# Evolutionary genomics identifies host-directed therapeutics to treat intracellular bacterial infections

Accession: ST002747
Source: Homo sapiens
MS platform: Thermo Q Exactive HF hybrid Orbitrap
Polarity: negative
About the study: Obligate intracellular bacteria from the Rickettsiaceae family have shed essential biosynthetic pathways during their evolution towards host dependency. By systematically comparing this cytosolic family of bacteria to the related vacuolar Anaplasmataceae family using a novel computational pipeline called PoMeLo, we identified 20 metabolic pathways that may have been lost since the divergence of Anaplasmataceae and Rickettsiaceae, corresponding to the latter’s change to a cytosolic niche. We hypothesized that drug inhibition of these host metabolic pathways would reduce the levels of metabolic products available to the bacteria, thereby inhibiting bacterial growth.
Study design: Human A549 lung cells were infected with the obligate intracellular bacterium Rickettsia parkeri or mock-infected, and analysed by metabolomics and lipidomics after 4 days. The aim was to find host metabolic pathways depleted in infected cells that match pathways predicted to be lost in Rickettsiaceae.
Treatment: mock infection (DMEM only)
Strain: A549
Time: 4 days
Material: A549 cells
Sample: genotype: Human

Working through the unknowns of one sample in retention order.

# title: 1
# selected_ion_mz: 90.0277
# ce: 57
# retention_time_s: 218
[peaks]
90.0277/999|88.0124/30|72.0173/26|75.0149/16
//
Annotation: Composition C3H5O3-; not identified further. What was isolated is the M+1 isotope of that ion.

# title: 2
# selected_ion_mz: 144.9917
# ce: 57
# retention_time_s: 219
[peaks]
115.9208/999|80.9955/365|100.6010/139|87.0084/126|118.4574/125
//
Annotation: Best ion formula, uncertain: C3HF4O2-. A better scan would help confirm this. Some main peaks are unassigned, so the spectrum may be mixed.

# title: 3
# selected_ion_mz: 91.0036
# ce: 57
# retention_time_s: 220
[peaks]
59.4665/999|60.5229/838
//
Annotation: Best ion formula, uncertain: C2H3O4-. A better scan would help confirm this.

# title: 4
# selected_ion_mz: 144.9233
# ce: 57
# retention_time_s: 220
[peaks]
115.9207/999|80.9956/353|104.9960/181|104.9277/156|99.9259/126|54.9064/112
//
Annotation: Likely inorganic or metal-containing ion. A better scan would help confirm this. Confidence 0.78. The spectrum may be mixed.

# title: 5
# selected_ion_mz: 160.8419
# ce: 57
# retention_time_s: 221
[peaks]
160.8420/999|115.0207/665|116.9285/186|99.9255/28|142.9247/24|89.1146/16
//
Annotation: Likely inorganic or metal-containing ion. Confidence 0.80. The spectrum may be mixed.

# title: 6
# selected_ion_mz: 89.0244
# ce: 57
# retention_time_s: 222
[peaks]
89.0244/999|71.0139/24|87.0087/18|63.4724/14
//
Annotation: Composition C3H5O3-; not identified further. A better scan would help confirm this.

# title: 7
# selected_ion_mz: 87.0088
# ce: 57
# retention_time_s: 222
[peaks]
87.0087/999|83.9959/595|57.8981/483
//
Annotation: Composition C3H3O3-; not identified further. A better scan would help confirm this. Some main peaks are unassigned, so the spectrum may be mixed.

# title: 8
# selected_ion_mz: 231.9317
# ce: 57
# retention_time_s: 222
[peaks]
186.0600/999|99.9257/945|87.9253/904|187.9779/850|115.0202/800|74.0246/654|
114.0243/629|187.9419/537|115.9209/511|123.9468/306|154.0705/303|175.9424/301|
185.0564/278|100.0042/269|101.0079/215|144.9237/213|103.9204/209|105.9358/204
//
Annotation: Likely inorganic or metal-containing ion. Confidence 0.80. The spectrum may be mixed.

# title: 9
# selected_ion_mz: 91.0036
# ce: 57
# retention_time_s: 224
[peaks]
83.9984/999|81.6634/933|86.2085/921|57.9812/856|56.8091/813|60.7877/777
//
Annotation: Best ion formula, uncertain: C2H3O4-. A better scan would help confirm this. Some main peaks are unassigned, so the spectrum may be mixed.

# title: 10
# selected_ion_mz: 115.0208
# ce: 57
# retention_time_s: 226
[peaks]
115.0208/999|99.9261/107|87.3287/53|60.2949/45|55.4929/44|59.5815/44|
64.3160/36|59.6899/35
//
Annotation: Likely inorganic or metal-containing ion. A better scan would help confirm this. Confidence 0.78.

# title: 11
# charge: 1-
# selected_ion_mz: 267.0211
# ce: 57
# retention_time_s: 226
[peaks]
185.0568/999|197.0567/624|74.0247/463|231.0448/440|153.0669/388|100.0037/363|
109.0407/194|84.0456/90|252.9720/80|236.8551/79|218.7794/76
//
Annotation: Tentatively 2-[(3-acetyl-1,3-thiazolidine-4-carbonyl)amino]acetic acid, CC(=O)N1CSCC1C(=O)NCC(=O)O or a related isomer (C8H12N2O4S, [M+Cl]-). Class: Carboxylic acids and derivatives. This ion alone may not settle the call. Confidence 0.51.
Peak formulas, by exact mass: 74.0247 = C2H4NO2-; 84.0456 = C4H6NO-; 100.0037 = C3H2NO3-; 109.0407 = C5H5N2O-; 153.0669 = C7H9N2O2-; 185.0568 = C7H9N2O4- loss of CH3ClS; 197.0567 = C8H9N2O4- loss of H3ClS; 231.0448 = C8H11N2O4S- loss of HCl

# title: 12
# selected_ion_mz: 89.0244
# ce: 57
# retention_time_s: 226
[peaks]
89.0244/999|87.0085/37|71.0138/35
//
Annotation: Composition C3H5O3-; not identified further. A better scan would help confirm this.

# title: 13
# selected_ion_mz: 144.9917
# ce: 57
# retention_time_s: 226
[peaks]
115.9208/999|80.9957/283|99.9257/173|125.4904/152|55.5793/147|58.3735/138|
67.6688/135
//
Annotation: Best ion formula, uncertain: C3HF4O2-. A better scan would help confirm this. Some main peaks are unassigned, so the spectrum may be mixed. The spectrum may be mixed.

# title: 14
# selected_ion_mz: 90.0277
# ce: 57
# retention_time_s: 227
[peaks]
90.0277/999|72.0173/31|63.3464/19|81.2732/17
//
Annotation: Best ion formula, uncertain: C3H5O3-. What was isolated is the M+1 isotope of that ion.

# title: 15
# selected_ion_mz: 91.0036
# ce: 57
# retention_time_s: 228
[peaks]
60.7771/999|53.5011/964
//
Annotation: Best ion formula, uncertain: C2H3O4-. A better scan would help confirm this.
